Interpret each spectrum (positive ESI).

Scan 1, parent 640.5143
55.0182 [21.5%] (C3H3O+); 55.0545 [19.8%] (C4H7+); 57.0702 [59.9%] (C4H9+); 67.0544 [32.4%] (C5H7+); 69.0699 [18.1%] (C5H9+); 71.0856 [29.6%] (C5H11+); 81.0699 [37.8%] (C6H9+); 83.0855 [15.0%] (C6H11+)
95.0856 [42.4%] (C7H11+); 97.1013 [23.9%] (C7H13+); 109.1012 [38.8%] (C8H13+); 121.1012 [14.1%] (C9H13+); 125.0962 [71.4%] (C8H13O+); 127.1117 [16.6%] (C8H15O+); 133.1010 [16.2%] (C10H13+); 139.1120 [14.8%] (C9H15O+)
177.1284 [15.4%] (C12H17O+); 184.0605 [33.1%] (C8H10NO4+); 201.1484 [17.2%] (C11H21O3+); 275.2023 [28.1%]; 296.1854 [63.3%] (C16H26NO4+); 311.2040 [27.4%]; 313.2740 [100.0%] (C19H37O3+); 343.2481 [17.3%] (C19H35O5+)
349.2369 [16.0%] (C21H33O4+); 367.2489 [19.7%] (C21H35O5+); 426.3226 [16.5%] (C24H44NO5+); 605.4778 [40.9%] (C37H65O6+ (loss of H2O + NH3))
Ion formula probably C37H70NO7+. Retention time: 10.0 min.

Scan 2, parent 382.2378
81.0699 [11.5%] (C6H9+); 95.0856 [6.1%] (C7H11+); 98.0237 [6.4%] (C4H4NO2+); 107.0856 [4.7%] (C8H11+); 109.1013 [5.2%] (C8H13+); 138.0552 [5.8%] (C7H8NO2+); 145.1012 [5.3%] (C11H13+); 149.1326 [6.3%] (C11H17+)
161.1327 [7.7%] (C12H17+); 177.1639 [5.5%] (C13H21+); 178.0863 [49.3%] (C10H12NO2+); 199.1484 [7.0%] (C15H19+); 201.1638 [8.0%] (C15H21+); 239.1795 [11.8%] (C18H23+); 240.1875 [4.2%]; 258.1493 [4.6%] (C16H20NO2+)
270.1493 [7.0%] (C17H20NO2+); 279.1742 [4.2%] (C20H23O+); 296.1648 [8.6%] (C19H22NO2+ (loss of C5H10O)); 302.1750 [9.2%] (C18H24NO3+ (loss of C6H8)); 314.1753 [16.7%] (C19H24NO3+ (loss of C5H8)); 338.2113 [11.8%] (C22H28NO2+ (loss of C2H4O)); 340.1907 [7.0%] (C21H26NO3+ (loss of C3H6)); 340.3573 [65.2%]
341.3607 [22.7%]; 354.2423 [4.7%] (C23H32NO2+ (loss of CO)); 364.2266 [7.3%] (C24H30NO2+ (loss of H2O)); 382.2375 [100.0%] (C24H32NO3+ precursor)
Ion formula probably C24H32NO3+. Retention time: 9.7 min.

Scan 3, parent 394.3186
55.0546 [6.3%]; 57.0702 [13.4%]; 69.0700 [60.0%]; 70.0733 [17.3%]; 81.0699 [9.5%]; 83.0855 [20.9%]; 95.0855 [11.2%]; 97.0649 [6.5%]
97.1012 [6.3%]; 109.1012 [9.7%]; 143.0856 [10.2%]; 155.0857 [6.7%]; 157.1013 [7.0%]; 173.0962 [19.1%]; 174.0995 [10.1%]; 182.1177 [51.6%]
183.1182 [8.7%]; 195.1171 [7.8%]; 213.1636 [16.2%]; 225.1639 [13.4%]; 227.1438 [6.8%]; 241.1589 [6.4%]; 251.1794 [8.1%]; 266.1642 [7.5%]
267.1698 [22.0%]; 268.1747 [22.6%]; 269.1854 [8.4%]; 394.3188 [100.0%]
Ion formula probably C28H41O+. The selected precursor is its M+1 isotope peak. Retention time: 9.6 min.

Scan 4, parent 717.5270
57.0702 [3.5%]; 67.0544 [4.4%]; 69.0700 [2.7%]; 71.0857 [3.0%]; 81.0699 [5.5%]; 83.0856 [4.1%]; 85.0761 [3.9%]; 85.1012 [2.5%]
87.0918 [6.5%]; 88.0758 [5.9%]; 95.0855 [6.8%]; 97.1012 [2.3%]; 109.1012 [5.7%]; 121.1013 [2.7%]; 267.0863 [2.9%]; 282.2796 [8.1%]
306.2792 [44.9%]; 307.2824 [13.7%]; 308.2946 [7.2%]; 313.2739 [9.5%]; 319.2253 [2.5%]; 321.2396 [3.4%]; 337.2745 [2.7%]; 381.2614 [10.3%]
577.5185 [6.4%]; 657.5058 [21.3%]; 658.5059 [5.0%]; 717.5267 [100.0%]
A weak lead: PE 34:2, C39H74NO8P, [M+H]+. The selected precursor is its M+1 isotope peak. Retention time: 9.9 min.

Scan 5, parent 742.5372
67.0544 [6.2%] (C5H7+); 69.0700 [6.8%] (C5H9+); 81.0699 [9.8%] (C6H9+); 83.0855 [5.7%] (C6H11+); 95.0855 [8.8%] (C7H11+); 97.1013 [4.2%] (C7H13+); 109.1012 [5.1%] (C8H13+); 121.1011 [3.6%]
135.1169 [3.1%]; 306.2791 [100.0%] (C20H36NO+); 307.2824 [23.0%]; 308.2946 [54.1%] (C20H38NO+); 309.2979 [6.5%]; 337.2736 [14.7%] (C21H37O3+); 338.2771 [4.3%]; 339.2890 [24.8%] (C21H39O3+)
601.5191 [13.3%] (C39H69O4+); 602.5217 [3.5%]
[M+H]+ of C41H76NO8P; a weak lead is LNAPE 18:1/N-18:2, CCCCCC=CCC=CCCCCCCCC(=O)NCCOP(=O)(O)OCC(O)COC(=O)CCCCCCCC=CCCCCCCCC or something close to it. Retention time: 9.5 min.
Chance of each structure for C41H76NO8P [M+H]+: LNAPE 18:1/N-18:2, CCCCCC=CCC=CCCCCCCCC(=O)NCCOP(=O)(O)OCC(O)COC(=O)CCCCCCCC=CCCCCCCCC, p=0.56; other, p=0.44

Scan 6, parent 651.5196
55.0546 [15.5%] (C4H7+); 67.0544 [57.3%] (C5H7+); 69.0700 [34.0%] (C5H9+); 79.0543 [15.1%] (C6H7+); 81.0699 [82.9%] (C6H9+); 83.0855 [24.6%] (C6H11+); 93.0700 [27.7%] (C7H9+); 95.0856 [78.8%] (C7H11+)
97.1013 [17.5%] (C7H13+); 107.0856 [23.1%] (C8H11+); 109.1012 [51.5%] (C8H13+); 119.0855 [11.4%] (C9H11+); 121.1012 [29.1%] (C9H13+); 123.1169 [26.6%] (C9H15+); 133.1013 [16.4%] (C10H13+); 135.1168 [23.1%] (C10H15+)
137.1326 [13.0%] (C10H17+); 147.1169 [13.1%] (C11H15+); 149.1325 [13.7%] (C11H17+); 261.2213 [18.9%] (C18H29O+); 279.2318 [47.5%] (C18H31O2+); 337.2737 [100.0%] (C21H37O3+); 338.2768 [13.0%]; 339.2895 [13.2%] (C21H39O3+)
353.2686 [47.9%] (C21H37O4+); 371.2797 [12.3%] (C21H39O5+); 615.4976 [37.9%] (C39H67O5+ (loss of 2 H2O)); 633.5092 [20.6%] (C39H69O6+ (loss of H2O))
Ion formula probably C39H71O7+. Retention time: 9.6 min.

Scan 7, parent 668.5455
55.0546 [12.5%] (C4H7+); 67.0544 [48.7%] (C5H7+); 69.0700 [29.1%] (C5H9+); 71.0856 [11.5%] (C5H11+); 79.0543 [13.5%] (C6H7+); 81.0699 [68.8%] (C6H9+); 83.0855 [20.3%] (C6H11+); 93.0699 [25.2%] (C7H9+)
95.0855 [59.0%] (C7H11+); 97.1012 [15.9%] (C7H13+); 99.0805 [13.5%] (C6H11O+); 107.0855 [19.7%] (C8H11+); 109.1012 [41.3%] (C8H13+); 121.1012 [22.7%] (C9H13+); 123.1168 [20.3%] (C9H15+); 133.1012 [12.5%] (C10H13+)
135.1169 [16.7%] (C10H15+); 147.1168 [11.2%] (C11H15+); 149.1325 [13.8%] (C11H17+); 261.2213 [15.4%] (C18H29O+); 279.2319 [33.1%] (C18H31O2+); 337.2737 [100.0%] (C21H37O3+); 338.2772 [23.0%]; 353.2684 [52.5%] (C21H37O4+)
371.2798 [12.4%] (C21H39O5+); 615.4971 [45.6%] (C39H67O5+ (loss of 2 H2O + NH3)); 616.5004 [12.5%]; 633.5086 [25.0%] (C39H69O6+ (loss of H2O + NH3))
Ion formula probably C39H74NO7+. Retention time: 9.6 min.

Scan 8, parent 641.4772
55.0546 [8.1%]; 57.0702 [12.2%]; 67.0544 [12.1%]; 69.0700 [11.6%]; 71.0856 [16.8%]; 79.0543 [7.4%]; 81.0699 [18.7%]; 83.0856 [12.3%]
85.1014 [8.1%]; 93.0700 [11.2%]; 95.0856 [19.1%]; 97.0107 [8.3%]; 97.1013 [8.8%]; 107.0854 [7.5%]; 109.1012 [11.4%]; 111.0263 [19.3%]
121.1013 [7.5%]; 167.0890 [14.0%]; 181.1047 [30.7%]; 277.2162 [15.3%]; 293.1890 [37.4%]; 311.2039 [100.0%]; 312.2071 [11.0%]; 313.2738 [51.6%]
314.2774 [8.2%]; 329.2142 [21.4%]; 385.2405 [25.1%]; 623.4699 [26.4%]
Ion formula probably C40H65O6+. A better scan would help confirm this. Retention time: 9.9 min.

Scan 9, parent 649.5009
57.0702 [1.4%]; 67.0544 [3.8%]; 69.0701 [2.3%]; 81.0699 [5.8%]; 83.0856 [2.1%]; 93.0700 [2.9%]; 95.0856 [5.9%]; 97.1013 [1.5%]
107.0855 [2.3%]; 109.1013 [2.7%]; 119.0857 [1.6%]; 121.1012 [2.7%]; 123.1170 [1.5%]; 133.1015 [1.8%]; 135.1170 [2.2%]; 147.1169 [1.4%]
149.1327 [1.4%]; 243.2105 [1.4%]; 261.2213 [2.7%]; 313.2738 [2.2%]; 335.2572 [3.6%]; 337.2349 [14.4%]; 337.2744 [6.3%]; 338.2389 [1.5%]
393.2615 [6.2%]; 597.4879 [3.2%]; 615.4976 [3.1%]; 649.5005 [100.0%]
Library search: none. Ranked ion formulas (unconfirmed): C37H70NaO7+, score 0.10. By mass alone: 149.1327 C11H17+, 147.1169 C11H15+, 135.1170 C10H15+, 133.1015 C10H13+, 123.1170 C9H15+, 121.1012 C9H13+, 119.0857 C9H11+, 109.1013 C8H13+, 107.0855 C8H11+, 97.1013 C7H13+, 95.0856 C7H11+, 93.0700 C7H9+, 83.0856 C6H11+, 81.0699 C6H9+, 69.0701 C5H9+, 67.0544 C5H7+, 57.0702 C4H9+. Retention time: 9.8 min.

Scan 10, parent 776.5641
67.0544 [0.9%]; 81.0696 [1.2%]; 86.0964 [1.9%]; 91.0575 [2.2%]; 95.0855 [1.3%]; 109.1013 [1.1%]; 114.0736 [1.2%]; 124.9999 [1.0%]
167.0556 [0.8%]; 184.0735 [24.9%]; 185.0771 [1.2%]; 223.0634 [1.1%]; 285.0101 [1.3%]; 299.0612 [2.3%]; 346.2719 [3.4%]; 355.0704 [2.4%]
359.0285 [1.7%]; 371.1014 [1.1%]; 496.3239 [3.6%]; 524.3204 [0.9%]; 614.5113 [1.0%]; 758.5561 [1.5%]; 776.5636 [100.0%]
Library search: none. No formula scored well. By mass alone: 95.0855 C7H11+, 86.0964 C5H12N+. Retention time: 10.0 min.

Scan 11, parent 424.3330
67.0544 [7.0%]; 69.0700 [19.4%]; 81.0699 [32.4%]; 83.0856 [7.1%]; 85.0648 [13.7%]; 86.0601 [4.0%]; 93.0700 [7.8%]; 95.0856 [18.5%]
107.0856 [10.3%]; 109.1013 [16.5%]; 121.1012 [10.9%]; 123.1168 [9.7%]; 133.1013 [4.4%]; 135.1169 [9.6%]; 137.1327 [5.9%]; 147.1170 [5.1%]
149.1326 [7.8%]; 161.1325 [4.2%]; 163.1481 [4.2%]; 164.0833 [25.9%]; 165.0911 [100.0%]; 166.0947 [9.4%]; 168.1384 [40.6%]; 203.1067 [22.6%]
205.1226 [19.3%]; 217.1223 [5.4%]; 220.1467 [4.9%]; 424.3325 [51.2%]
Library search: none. No formula scored well. By mass alone: 168.1384 C10H18NO+, 165.0911 C10H13O2+, 149.1326 C11H17+, 147.1170 C11H15+, 137.1327 C10H17+, 135.1169 C10H15+, 123.1168 C9H15+, 121.1012 C9H13+, 109.1013 C8H13+, 107.0856 C8H11+, 95.0856 C7H11+, 93.0700 C7H9+, 85.0648 C5H9O+, 83.0856 C6H11+, 81.0699 C6H9+, 69.0700 C5H9+, 67.0544 C5H7+. Retention time: 9.7 min.

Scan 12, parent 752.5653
60.0446 [17.3%] (C2H6NO+); 67.0544 [24.8%] (C5H7+); 69.0700 [17.1%] (C5H9+); 81.0699 [100.0%] (C6H9+); 83.0855 [16.6%] (C6H11+); 93.0699 [15.3%] (C7H9+); 95.0855 [60.7%] (C7H11+); 105.0699 [21.0%] (C8H9+)
107.0856 [14.1%] (C8H11+); 109.1012 [27.9%] (C8H13+); 119.0857 [15.5%] (C9H11+); 123.1168 [16.8%] (C9H15+); 131.0856 [17.9%] (C10H11+); 133.1013 [16.3%] (C10H13+); 145.1011 [23.8%] (C11H13+); 159.1169 [16.8%] (C12H15+)
173.1327 [15.9%] (C13H17+); 184.0735 [17.8%] (C9H12O4+•); 257.2264 [69.8%] (C19H29+); 274.2529 [38.4%] (C19H32N+); 275.2358 [34.5%]; 276.2686 [21.7%] (C19H34N+); 280.2635 [74.6%] (C18H34NO+); 394.3307 [14.5%] (C24H44NO3+)
536.4828 [15.2%]; 554.4928 [58.3%] (C37H64NO2+); 555.4958 [15.2%]; 572.5035 [30.1%] (C37H66NO3+)
Likely the lipid HexCer 37:4;O3 (C43H77NO9, [M+H]+). Retention time: 9.7 min.

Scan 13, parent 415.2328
58.0654 [98.4%] (C3H8N+); 119.0856 [28.5%] (C9H11+); 132.0807 [9.5%] (C9H10N+); 150.0676 [24.4%] (C9H10O2+•); 151.0755 [100.0%] (C9H11O2+); 152.0805 [12.0%]; 156.1021 [14.1%] (C8H14NO2+); 168.1021 [13.9%] (C9H14NO2+)
170.1177 [15.7%] (C9H16NO2+); 171.1494 [24.5%] (C9H19N2O+); 182.1176 [12.3%] (C10H16NO2+); 189.1038 [12.4%]; 191.1070 [29.9%] (C12H15O2+); 199.1447 [23.1%] (C10H19N2O2+); 200.0919 [46.1%] (C9H14NO4+); 214.1075 [38.7%] (C10H16NO4+)
215.1110 [14.9%]; 217.0975 [16.9%] (C12H13N2O2+); 238.1550 [13.4%] (C12H20N3O2+); 256.1811 [22.8%] (C16H22N3+); 302.1501 [15.8%] (C16H20N3O3+); 312.1705 [61.8%] (C18H22N3O2+); 330.1808 [18.6%] (C18H24N3O3+ (loss of C4H7NO)); 358.2120 [12.6%] (C20H28N3O3+ (loss of C2H3NO))
380.2588 [13.3%]; 396.2878 [17.9%]; 398.2698 [55.1%]; 415.2336 [30.4%] (C22H31N4O4+ precursor)
[M+H]+ of C22H30N4O4; a weak lead is Tentoxin, CC(C)CC1NC(=O)C(C)N(C)C(=O)CNC(=O)C(=Cc2ccccc2)N(C)C1=O or something close to it. Class: Carboxylic acids and derivatives. Retention time: 9.9 min.
Chance of each structure for C22H30N4O4 [M+H]+: Tentoxin, CC(C)CC1NC(=O)C(C)N(C)C(=O)CNC(=O)C(=Cc2ccccc2)N(C)C1=O, p=0.68; CC(C)CC1NC(=O)C(=Cc2ccccc2)N(C)C(=O)CNC(=O)C(C)N(C)C1=O, p=0.03; other, p=0.29

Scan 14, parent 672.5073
55.0545 [7.0%] (C4H7+); 57.0702 [13.6%] (C4H9+); 67.0544 [27.3%] (C5H7+); 69.0700 [6.4%] (C5H9+); 71.0856 [12.6%] (C5H11+); 81.0699 [12.3%] (C6H9+); 83.0855 [16.5%] (C6H11+); 85.1012 [7.0%] (C6H13+)
95.0855 [14.4%] (C7H11+); 97.1012 [30.2%] (C7H13+); 107.0856 [8.0%] (C8H11+); 109.1012 [47.1%] (C8H13+); 125.0961 [43.5%] (C8H13O+); 171.1017 [8.2%] (C9H15O3+); 173.1172 [15.2%] (C9H17O3+); 189.1122 [48.0%] (C9H17O4+)
227.1278 [100.0%] (C12H19O4+); 228.1314 [6.9%]; 275.0915 [6.3%] (C15H15O5+); 321.0969 [8.1%]; 331.1540 [7.3%] (C19H23O5+); 335.2193 [13.2%]; 381.2269 [33.4%]; 399.2375 [62.4%] (C21H35O7+)
400.2410 [8.7%]; 467.3730 [34.6%] (C28H51O5+); 483.3681 [26.0%] (C28H51O6+); 637.4667 [25.1%] (C37H65O8+ (loss of H2O + NH3))
Ion formula probably C37H70NO9+. Retention time: 9.5 min.

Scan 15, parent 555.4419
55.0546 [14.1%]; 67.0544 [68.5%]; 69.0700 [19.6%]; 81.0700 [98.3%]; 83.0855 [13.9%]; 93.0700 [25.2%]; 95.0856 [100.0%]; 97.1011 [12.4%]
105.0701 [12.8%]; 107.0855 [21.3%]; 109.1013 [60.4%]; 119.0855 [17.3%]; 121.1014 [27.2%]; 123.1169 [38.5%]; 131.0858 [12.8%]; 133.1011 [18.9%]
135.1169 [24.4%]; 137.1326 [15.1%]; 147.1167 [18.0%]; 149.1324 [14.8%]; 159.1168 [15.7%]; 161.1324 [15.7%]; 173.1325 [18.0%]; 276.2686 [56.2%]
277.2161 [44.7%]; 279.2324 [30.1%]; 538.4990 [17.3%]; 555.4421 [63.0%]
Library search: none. Ranked ion formulas (unconfirmed): C36H59O4+, score 0.89. Assuming C36H59O4+: fragment formulas: 279.2324 C18H31O2+, 277.2161 C18H29O2+, 173.1325 C13H17+, 161.1324 C12H17+, 159.1168 C12H15+, 149.1324 C11H17+, 147.1167 C11H15+, 137.1326 C10H17+, 135.1169 C10H15+, 133.1011 C10H13+, 131.0858 C10H11+, 123.1169 C9H15+, 121.1014 C9H13+, 119.0855 C9H11+, 109.1013 C8H13+, 107.0855 C8H11+, 105.0701 C8H9+, 97.1011 C7H13+, 95.0856 C7H11+, 93.0700 C7H9+, 83.0855 C6H11+, 81.0700 C6H9+, 69.0700 C5H9+, 67.0544 C5H7+, 55.0546 C4H7+. Retention time: 9.9 min.

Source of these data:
Organism: Alternaria
Instrument: Q Exactive
Preparation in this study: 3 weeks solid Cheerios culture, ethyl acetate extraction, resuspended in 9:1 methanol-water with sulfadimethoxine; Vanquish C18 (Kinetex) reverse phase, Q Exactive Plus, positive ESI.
Time: 3 weeks
Extract: ethyl acetate
Material: fungal culture extract
Method: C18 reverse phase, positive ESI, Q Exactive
Project: Chemical and Genetic Fungal Diversity
